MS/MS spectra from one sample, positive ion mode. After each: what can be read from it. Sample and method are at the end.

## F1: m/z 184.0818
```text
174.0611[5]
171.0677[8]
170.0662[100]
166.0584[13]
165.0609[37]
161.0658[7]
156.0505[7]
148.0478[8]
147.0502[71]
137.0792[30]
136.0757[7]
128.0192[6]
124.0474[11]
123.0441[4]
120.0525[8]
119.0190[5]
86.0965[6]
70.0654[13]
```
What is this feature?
No annotation. Retention 20 s.

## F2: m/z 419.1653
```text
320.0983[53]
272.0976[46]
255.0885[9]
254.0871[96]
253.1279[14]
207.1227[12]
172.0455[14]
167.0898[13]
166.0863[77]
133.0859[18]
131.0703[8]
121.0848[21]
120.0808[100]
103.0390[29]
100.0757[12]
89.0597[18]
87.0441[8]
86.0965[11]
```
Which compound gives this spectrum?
Tentative formulas, best first: C17H27N2O10+ (89% of fragment height). The first would be C17H26N2O10 as [M+H]+. Assuming C17H27N2O10+: peaks explained: 320.0983 C12H18NO9+, 272.0976 C8H18NO9+, 254.0871 C8H16NO8+, 253.1279 C10H21O7+, 207.1227 C9H19O5+, 172.0455 C3H10NO7+, 166.0863 C9H12NO2+, 133.0859 C6H13O3+, 131.0703 C6H11O3+, 120.0808 C8H10N+, 103.0390 C4H7O3+, 100.0757 C5H10NO+, 89.0597 C4H9O2+, 87.0441 C4H7O2+, 86.0965 C5H12N+. Retention 30 s.

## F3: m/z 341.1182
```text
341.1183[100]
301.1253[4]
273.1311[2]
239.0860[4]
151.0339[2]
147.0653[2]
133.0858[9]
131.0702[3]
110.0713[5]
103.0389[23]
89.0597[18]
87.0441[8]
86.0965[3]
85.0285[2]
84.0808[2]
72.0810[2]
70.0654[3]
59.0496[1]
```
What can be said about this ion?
Small ions: 133.0858 C6H13O3+, 131.0702 C6H11O3+, 110.0713 C5H8N3+, 103.0389 C4H7O3+, 89.0597 C4H9O2+, 87.0441 C4H7O2+, 86.0965 C5H12N+, 85.0285 C4H5O2+, 84.0808 C5H10N+, 72.0810 C4H10N+, 70.0654 C4H8N+, 59.0496 C3H7O+. Often a marker: 133.0858 (polyethylene glycol unit), 110.0713 (histidine immonium), 89.0597 (polyethylene glycol unit); isomers are possible. Tentative formulas, best first: C11H21N2O10+ (77% of fragment height). Retention 61 s.

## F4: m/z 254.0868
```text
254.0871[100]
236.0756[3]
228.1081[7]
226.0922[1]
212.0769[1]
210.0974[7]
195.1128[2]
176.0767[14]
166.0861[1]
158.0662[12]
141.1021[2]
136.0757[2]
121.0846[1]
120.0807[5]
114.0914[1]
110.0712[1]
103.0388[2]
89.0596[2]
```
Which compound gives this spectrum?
Losses from the precursor: H2O to 236.0756, CO2 to 210.0974. Small ions: 110.0712 C5H8N3+, 103.0388 C4H7O3+, 89.0596 C4H9O2+. Retention 29 s.

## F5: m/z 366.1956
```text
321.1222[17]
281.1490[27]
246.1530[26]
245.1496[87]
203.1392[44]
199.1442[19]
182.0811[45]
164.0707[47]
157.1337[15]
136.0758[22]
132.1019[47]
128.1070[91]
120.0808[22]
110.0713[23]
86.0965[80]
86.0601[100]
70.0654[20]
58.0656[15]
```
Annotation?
Small ions: 157.1337 C8H17N2O+, 136.0758 C8H10NO+, 132.1019 C6H14NO2+, 128.1070 C7H14NO+, 120.0808 C8H10N+, 110.0713 C5H8N3+, 86.0965 C5H12N+, 86.0601 C4H8NO+, 70.0654 C4H8N+, 58.0656 C3H8N+. Often a marker: 136.0758 (tyrosine immonium), 120.0808 (phenylalanine immonium), 110.0713 (histidine immonium); isomers are possible. Retention 64 s.

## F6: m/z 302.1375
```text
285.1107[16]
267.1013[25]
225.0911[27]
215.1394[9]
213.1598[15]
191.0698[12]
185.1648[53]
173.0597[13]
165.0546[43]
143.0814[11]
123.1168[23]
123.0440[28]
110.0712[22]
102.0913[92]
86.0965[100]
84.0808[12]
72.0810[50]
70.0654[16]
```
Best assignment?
Losses from the precursor: NH3 to 285.1107, H2O + NH3 to 267.1013. Small ions: 143.0814 C6H11N2O2+, 123.1168 C9H15+, 123.0440 C7H7O2+, 110.0712 C5H8N3+, 102.0913 C5H12NO+, 86.0965 C5H12N+, 84.0808 C5H10N+, 72.0810 C4H10N+, 70.0654 C4H8N+. Often a marker: 110.0712 (histidine immonium), 86.0965 (leucine or isoleucine immonium), 70.0654 (proline immonium); isomers are possible. Tentative formulas, best first: C11H21N5O3P+ (100% of fragment height). Retention 47 s.

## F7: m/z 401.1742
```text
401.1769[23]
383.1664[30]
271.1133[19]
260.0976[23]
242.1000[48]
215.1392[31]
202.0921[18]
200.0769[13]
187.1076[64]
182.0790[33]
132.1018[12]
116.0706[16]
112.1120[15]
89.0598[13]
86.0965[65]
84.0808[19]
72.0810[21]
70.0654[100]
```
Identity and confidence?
Small ions: 132.1018 C6H14NO2+, 116.0706 C5H10NO2+, 112.1120 C7H14N+, 89.0598 C4H9O2+, 86.0965 C5H12N+, 84.0808 C5H10N+, 72.0810 C4H10N+, 70.0654 C4H8N+. Often a marker: 86.0965 (leucine or isoleucine immonium), 84.0808 (lysine or pipecolate immonium), 70.0654 (proline immonium); isomers are possible. Tentative formulas, best first: C14H29N2O11+ (96% of fragment height). Retention 35 s.

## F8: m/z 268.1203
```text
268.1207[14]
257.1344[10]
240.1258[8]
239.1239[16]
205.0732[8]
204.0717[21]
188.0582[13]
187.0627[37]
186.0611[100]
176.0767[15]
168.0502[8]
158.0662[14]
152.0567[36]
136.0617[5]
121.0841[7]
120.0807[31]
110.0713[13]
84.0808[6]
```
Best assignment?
Small ions: 136.0617 C5H6N5+, 120.0807 C8H10N+, 110.0713 C5H8N3+, 84.0808 C5H10N+. Often a marker: 120.0807 (phenylalanine immonium); isomers are possible. Retention 28 s.

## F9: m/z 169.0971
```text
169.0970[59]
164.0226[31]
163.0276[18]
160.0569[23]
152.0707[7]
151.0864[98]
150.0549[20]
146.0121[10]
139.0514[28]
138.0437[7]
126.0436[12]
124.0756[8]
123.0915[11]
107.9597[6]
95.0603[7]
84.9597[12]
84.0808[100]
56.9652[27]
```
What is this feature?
Likely formula C8H12N2O2 ([M+H]+, ion C8H13N2O2+). Estimated probability 0.82. Retention 60 s.
Peaks:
169.0970 C8H13N2O2+ precursor
152.0707 C8H10NO2+
151.0864 C8H11N2O+
124.0756 C7H10NO+
123.0915 C7H11N2+
95.0603 C5H7N2+
84.0808 C5H10N+

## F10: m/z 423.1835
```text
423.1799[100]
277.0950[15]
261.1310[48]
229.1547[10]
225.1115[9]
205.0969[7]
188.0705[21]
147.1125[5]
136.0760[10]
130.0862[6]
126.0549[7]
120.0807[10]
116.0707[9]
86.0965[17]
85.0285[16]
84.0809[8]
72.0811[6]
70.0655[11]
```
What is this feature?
Losses from the precursor: C6H10O5 to 261.1310. Small ions: 147.1125 C6H15N2O2+, 136.0760 C8H10NO+, 130.0862 C6H12NO2+, 126.0549 C6H8NO2+, 120.0807 C8H10N+, 116.0707 C5H10NO2+, 86.0965 C5H12N+, 85.0285 C4H5O2+, 84.0809 C5H10N+, 72.0811 C4H10N+, 70.0655 C4H8N+. Often a marker: 136.0760 (tyrosine immonium), 120.0807 (phenylalanine immonium), 86.0965 (leucine or isoleucine immonium); isomers are possible. Retention 46 s.

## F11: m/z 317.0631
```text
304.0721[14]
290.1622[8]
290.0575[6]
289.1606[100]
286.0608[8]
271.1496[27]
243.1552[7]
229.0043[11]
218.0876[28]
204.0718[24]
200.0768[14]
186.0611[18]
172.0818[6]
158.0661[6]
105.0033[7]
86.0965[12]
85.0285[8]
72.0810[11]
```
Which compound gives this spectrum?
Small ions: 86.0965 C5H12N+, 85.0285 C4H5O2+, 72.0810 C4H10N+. Retention 18 s.

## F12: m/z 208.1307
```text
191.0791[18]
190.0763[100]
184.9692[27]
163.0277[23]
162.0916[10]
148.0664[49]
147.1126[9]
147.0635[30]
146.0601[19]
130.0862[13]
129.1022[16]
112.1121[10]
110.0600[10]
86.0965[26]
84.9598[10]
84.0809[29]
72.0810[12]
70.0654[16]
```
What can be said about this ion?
Small ions: 147.1126 C6H15N2O2+, 130.0862 C6H12NO2+, 129.1022 C6H13N2O+, 112.1121 C7H14N+, 86.0965 C5H12N+, 84.0809 C5H10N+, 72.0810 C4H10N+, 70.0654 C4H8N+. Often a marker: 86.0965 (leucine or isoleucine immonium), 84.0809 (lysine or pipecolate immonium), 70.0654 (proline immonium); isomers are possible. Retention 49 s.

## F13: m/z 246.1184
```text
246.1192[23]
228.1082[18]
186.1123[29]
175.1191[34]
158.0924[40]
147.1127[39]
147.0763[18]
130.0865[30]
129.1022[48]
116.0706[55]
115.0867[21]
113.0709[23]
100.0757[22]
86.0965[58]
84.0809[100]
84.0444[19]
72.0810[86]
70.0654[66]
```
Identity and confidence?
Losses from the precursor: H2O to 228.1082. Tentative formulas, best first: C8H16N5O4+ (85% of fragment height). The first would be C8H15N5O4 as [M+H]+. Assuming C8H16N5O4+: main product ions: 228.1082 C8H14N5O3+, 175.1191 C6H15N4O2+, 158.0924 C6H12N3O2+, 147.1127 C6H15N2O2+, 147.0763 C5H11N2O3+, 130.0865 C6H12NO2+, 129.1022 C6H13N2O+, 116.0706 C5H10NO2+, 115.0867 C5H11N2O+, 113.0709 C5H9N2O+, 100.0757 C5H10NO+, 86.0965 C5H12N+, 84.0809 C5H10N+, 84.0444 C4H6NO+, 72.0810 C4H10N+, 70.0654 C4H8N+. Retention 21 s.

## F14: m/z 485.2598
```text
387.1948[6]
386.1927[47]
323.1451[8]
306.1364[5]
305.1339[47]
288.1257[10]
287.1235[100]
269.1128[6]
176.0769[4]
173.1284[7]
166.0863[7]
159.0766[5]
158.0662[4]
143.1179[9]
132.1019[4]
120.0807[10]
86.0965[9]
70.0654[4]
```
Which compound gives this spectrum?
Tentative composition C22H37N4O8+. Estimated probability 0.55. Retention 32 s.
Peaks:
386.1927 C17H28N3O7+
323.1451 C12H23N2O8+
305.1339 C12H21N2O7+
287.1235 C12H19N2O6+
269.1128 C12H17N2O5+
173.1284 C8H17N2O2+
166.0863 C9H12NO2+
159.0766 C6H11N2O3+
143.1179 C7H15N2O+
132.1019 C6H14NO2+
120.0807 C8H10N+
86.0965 C5H12N+

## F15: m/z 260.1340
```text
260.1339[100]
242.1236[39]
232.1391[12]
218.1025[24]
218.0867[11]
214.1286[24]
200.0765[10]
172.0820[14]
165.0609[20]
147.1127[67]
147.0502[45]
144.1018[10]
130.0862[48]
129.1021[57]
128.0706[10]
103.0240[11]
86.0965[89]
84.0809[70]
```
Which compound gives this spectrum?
Losses from the precursor: H2O to 242.1236, CO to 232.1391, C3H6 to 218.0867, CH2O2 to 214.1286. Small ions: 147.1127 C6H15N2O2+, 129.1021 C6H13N2O+. Retention 21 s.

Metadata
Organism or sample type: Homo sapiens
Acquired on: Q Exactive
Study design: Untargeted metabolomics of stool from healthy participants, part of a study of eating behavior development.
Sample metadata: extract: ethanol-water (9:1); clinical group: healthy; method: C18 RP-UHPLC, Q Exactive, positive mode; material: stool
Study: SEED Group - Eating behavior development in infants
Tags: Metabolomics
